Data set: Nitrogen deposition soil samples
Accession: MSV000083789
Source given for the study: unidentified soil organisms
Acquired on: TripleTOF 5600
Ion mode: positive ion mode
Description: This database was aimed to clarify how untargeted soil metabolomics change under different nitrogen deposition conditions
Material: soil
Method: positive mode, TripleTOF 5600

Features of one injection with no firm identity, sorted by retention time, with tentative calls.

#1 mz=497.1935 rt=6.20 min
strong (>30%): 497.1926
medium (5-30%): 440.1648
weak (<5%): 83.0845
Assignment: Composition C29H30NaO6+; not identified further. This ion alone may not settle the call.

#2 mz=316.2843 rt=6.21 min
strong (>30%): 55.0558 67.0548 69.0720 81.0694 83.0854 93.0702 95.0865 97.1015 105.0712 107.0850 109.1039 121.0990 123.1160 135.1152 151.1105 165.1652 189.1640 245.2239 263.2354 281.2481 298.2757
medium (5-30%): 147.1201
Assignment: Ion formula probably C18H38NO3+.
Peak assignments: 55.0558 C4H7+ | 67.0548 C5H7+ | 81.0694 C6H9+ | 83.0854 C6H11+ | 93.0702 C7H9+ | 95.0865 C7H11+ | 97.1015 C7H13+ | 105.0712 C8H9+ | 107.0850 C8H11+ | 123.1160 C9H15+ | 135.1152 C10H15+ | 151.1105 C10H15O+ | 165.1652 C12H21+ | 245.2239 C18H29+ (H9NO3 lost) | 263.2354 C18H31O+ (2 H2O + NH3 lost) | 281.2481 C18H33O2+ (H2O + NH3 lost) | 298.2757 C18H36NO2+ (H2O lost)

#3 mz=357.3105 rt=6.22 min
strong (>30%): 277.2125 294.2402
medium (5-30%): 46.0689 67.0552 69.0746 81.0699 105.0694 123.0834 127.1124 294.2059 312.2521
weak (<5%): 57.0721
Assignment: Ion formula probably C20H41N2O3+. This ion alone may not settle the call.
Peak assignments: 67.0552 C5H7+ | 81.0699 C6H9+ | 105.0694 C8H9+ | 127.1124 C8H15O+ | 294.2402 C18H32NO2+ (C2H9NO lost) | 312.2521 C18H34NO3+ (C2H7N lost)

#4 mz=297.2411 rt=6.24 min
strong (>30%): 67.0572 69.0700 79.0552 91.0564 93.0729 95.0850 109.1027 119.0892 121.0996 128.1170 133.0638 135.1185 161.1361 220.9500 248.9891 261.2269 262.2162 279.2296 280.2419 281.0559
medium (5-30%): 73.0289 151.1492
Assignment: Ion formula probably C18H33O3+.
Peak assignments: 69.0700 C5H9+ | 73.0289 C3H5O2+ | 79.0552 C6H7+ | 95.0850 C7H11+ | 109.1027 C8H13+ | 121.0996 C9H13+ | 133.0638 C9H9O+ | 135.1185 C10H15+ | 151.1492 C11H19+ | 279.2296 C18H31O2+ (H2O lost)

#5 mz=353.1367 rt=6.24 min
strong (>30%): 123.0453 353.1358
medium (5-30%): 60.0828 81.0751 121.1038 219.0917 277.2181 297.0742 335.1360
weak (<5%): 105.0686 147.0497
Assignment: Composition C21H21O5+; not identified further. This scan alone may not settle the call.
Peak assignments: 105.0686 C8H9+ | 123.0453 C7H7O2+ | 297.0742 C17H13O5+ (C4H8 lost) | 353.1358 C21H21O5+ (precursor)

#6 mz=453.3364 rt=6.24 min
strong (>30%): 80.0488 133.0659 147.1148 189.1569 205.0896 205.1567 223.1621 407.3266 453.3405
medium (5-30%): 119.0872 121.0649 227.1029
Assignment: Ion formula probably C30H45O3+.
Candidates, with the chance of each: 11% CC1CCC23CCC4(C)C5(C)CCC6C(C)(C)C(=O)CCC6(C)C5C=CC4(OC2=O)C3C1C as [M+H]+ | 4% fatsicarpain A, CC1(C)CCC2(C(=O)O)CCC3(C)C(=C2C1)C=CC1C2(C)CCC(O)C(C)(CO)C2CCC13C as [M+H-H2O]+ | 85% not listed
Peak assignments: 119.0872 C9H11+ | 121.0649 C8H9O+ | 133.0659 C9H9O+ | 205.1567 C14H21O+ | 407.3266 C29H43O+ (CH2O2 lost) | 453.3405 C30H45O3+ (precursor)

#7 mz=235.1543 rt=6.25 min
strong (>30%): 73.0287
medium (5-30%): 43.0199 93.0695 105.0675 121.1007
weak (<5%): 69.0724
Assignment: Ion formula probably C11H23O5+. This ion alone may not settle the call.
Peak assignments: 73.0287 C3H5O2+ | 93.0695 C7H9+ | 121.1007 C9H13+

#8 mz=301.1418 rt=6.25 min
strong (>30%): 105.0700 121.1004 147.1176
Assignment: Ion formula probably C18H21O4+.
Candidates for C18H20O4 [M+H]+, with the chance of each: 16% 5-[(4-butan-2-ylphenyl)methoxy]-2-hydroxybenzoic acid, CCC(C)c1ccc(COc2ccc(O)c(C(=O)O)c2)cc1 | 84% not listed
Peak assignments: 105.0700 C8H9+ | 121.1004 C9H13+ | 147.1176 C11H15+

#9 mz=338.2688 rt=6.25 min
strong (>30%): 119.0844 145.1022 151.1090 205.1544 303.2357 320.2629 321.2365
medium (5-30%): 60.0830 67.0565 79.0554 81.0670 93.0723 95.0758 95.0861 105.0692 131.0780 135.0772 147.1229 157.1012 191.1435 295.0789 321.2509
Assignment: By mass alone: 147.1229 C5H15N4O+, 95.0861 C7H11+, 79.0554 C6H7+. Formula: undetermined. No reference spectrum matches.

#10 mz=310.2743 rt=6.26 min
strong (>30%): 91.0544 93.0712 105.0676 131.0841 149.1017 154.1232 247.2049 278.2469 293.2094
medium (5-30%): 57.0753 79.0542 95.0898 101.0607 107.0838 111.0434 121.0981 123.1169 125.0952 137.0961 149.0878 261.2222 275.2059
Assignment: Ion formula probably C19H36NO2+.
Peak assignments: 79.0542 C6H7+ | 91.0544 C7H7+ | 93.0712 C7H9+ | 101.0607 C5H9O2+ | 107.0838 C8H11+ | 111.0434 C6H7O2+ | 123.1169 C9H15+ | 125.0952 C8H13O+ | 131.0841 C10H11+ | 137.0961 C9H13O+ | 154.1232 C9H16NO+ | 247.2049 C17H27O+ (C2H9NO lost) | 261.2222 C18H29O+ (CH7NO lost) | 278.2469 C18H32NO+ (CH4O lost)

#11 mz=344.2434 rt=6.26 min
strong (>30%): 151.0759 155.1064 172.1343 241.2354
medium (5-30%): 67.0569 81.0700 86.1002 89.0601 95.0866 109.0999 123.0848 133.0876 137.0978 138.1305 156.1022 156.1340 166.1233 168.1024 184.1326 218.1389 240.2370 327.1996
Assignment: Ion formula probably C18H34NO5+. This scan alone may not settle the call.
Peak assignments: 81.0700 C6H9+ | 95.0866 C7H11+ | 109.0999 C8H13+ | 151.0759 C9H11O2+ | 155.1064 C9H15O2+ | 156.1022 C8H14NO2+ | 166.1233 C10H16NO+ | 168.1024 C9H14NO2+ | 172.1343 C9H18NO2+ | 184.1326 C10H18NO2+ | 218.1389 C10H20NO4+

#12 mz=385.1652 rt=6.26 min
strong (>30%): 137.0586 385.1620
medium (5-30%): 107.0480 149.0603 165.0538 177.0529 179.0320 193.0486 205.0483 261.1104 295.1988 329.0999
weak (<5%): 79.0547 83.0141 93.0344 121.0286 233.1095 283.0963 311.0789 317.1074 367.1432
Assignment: [M+H]+ of C22H24O6; a weak lead is COc1ccc(C2COc3cc(OC)c(CC=C(C)C)c(O)c3C2=O)c(O)c1 or something close to it. Likely class: Isoflavonoids.
Peak assignments: 107.0480 C7H7O+ | 137.0586 C8H9O2+ | 149.0603 C9H9O2+ | 165.0538 C9H9O3+ | 177.0529 C10H9O3+ | 179.0320 C9H7O4+ | 193.0486 C10H9O4+ | 205.0483 C11H9O4+ | 261.1104 C15H17O4+ | 283.0963 C17H15O4+ | 329.0999 C18H17O6+ (C4H8 lost) | 385.1620 C22H25O6+ (precursor)

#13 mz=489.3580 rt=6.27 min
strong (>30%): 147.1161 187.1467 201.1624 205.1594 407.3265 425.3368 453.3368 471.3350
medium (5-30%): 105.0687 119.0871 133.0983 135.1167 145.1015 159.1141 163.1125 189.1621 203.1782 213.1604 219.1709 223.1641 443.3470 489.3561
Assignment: C30H49O5+; most likely C30H48O5 as [M+H]+. No structure assigned. Likely class: Prenol lipids.
Peak assignments: 105.0687 C8H9+ | 119.0871 C9H11+ | 135.1167 C10H15+ | 145.1015 C11H13+ | 147.1161 C11H15+ | 163.1125 C11H15O+ | 187.1467 C14H19+ | 189.1621 C14H21+ | 201.1624 C15H21+ | 203.1782 C15H23+ | 205.1594 C14H21O+ | 407.3265 C29H43O+ (CH6O4 lost) | 425.3368 C29H45O2+ (CH2O2 + H2O lost) | 453.3368 C30H45O3+ (2 H2O lost) | 489.3561 C30H49O5+ (precursor)

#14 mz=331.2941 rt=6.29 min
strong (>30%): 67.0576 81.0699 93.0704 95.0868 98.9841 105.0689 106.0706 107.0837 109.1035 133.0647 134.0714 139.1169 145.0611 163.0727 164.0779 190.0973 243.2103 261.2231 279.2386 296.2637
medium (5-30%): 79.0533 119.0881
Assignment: Composition C18H39N2O3+; not identified further. This ion alone may not settle the call. Much of the strong signal is not assigned to this ion.

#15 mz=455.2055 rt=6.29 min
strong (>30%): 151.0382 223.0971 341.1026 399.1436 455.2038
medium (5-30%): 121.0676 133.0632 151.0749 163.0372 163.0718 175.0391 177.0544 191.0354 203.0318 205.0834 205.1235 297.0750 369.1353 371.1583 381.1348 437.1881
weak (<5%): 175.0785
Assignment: C26H31O7+; most likely C26H30O7 as [M+H]+. No structure assigned.
Peak assignments: 133.0632 C9H9O+ | 151.0382 C8H7O3+ | 151.0749 C9H11O2+ | 163.0372 C9H7O3+ | 175.0391 C10H7O3+ | 177.0544 C10H9O3+ | 191.0354 C10H7O4+ | 203.0318 C11H7O4+ | 205.1235 C13H17O2+ | 223.0971 C12H15O4+ | 297.0750 C17H13O5+ | 341.1026 C19H17O6+ | 369.1353 C21H21O6+ (C5H10O lost) | 381.1348 C22H21O6+ (C4H10O lost) | 399.1436 C22H23O7+ (C4H8 lost) | 455.2038 C26H31O7+ (precursor)
